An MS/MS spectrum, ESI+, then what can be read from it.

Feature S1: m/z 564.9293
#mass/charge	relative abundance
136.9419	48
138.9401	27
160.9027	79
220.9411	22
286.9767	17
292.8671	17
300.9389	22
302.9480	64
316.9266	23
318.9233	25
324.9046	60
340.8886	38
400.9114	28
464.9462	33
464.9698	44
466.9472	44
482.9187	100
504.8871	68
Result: Reads as inorganic or metal-containing ion. It comes off at 0.5 min.

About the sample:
Source given for the study: Homo sapiens
Project: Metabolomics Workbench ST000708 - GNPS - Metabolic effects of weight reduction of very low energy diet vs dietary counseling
